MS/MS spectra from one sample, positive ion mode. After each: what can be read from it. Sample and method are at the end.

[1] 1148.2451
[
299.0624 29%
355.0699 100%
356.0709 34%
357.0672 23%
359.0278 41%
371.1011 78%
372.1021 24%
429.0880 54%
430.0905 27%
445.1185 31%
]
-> Likely siloxane background ion. Estimated probability 0.95. Retention time: 12.1 min.

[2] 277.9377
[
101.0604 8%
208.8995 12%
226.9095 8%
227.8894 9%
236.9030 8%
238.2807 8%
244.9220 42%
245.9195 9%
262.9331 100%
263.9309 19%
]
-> Likely inorganic or metal-containing ion. Estimated probability 0.80. Retention time: 6.7 min.

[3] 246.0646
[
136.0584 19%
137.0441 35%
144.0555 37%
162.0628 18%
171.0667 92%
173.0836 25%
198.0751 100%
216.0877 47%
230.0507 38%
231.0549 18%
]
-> No annotation. Retention time: 10.6 min.

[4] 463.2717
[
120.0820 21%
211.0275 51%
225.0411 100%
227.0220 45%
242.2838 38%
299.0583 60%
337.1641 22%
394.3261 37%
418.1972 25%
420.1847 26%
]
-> No confident match or formula. Retention time: 11.6 min.

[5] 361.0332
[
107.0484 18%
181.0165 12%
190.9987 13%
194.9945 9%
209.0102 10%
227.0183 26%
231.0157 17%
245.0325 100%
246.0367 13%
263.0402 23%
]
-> Ranked ion formulas (unconfirmed): C12H13N2O9S+, score 0.11. Retention time: 8.6 min.

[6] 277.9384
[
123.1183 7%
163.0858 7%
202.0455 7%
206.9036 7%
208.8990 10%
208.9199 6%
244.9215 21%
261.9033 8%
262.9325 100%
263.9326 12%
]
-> Likely inorganic or metal-containing ion. Estimated probability 0.80. Retention time: 5.9 min.

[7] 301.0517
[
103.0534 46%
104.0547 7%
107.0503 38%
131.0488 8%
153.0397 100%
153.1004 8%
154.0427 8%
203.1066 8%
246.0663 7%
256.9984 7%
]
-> Ranked ion formulas (unconfirmed): C11H14ClN4O2S+, score 0.14. Retention time: 8.9 min.

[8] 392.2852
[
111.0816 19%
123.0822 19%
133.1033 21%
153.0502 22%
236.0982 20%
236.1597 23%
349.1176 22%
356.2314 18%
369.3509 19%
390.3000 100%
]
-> Small ions: 123.0822 C8H11O+. Retention time: 11.5 min.

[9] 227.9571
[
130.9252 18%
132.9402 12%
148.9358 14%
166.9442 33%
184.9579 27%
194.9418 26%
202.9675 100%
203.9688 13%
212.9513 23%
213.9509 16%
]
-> Likely inorganic or metal-containing ion. Estimated probability 0.80. Retention time: 5.0 min.

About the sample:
Species named by the depositors: Colostethus panamansis
Mass spectrometer: maXis
Study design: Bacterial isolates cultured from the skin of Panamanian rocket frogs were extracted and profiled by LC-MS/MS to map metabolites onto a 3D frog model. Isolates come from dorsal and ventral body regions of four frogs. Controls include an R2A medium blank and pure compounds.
Setting: dorsal skin
Extract: ethyl acetate
Medium: R2A broth
Title: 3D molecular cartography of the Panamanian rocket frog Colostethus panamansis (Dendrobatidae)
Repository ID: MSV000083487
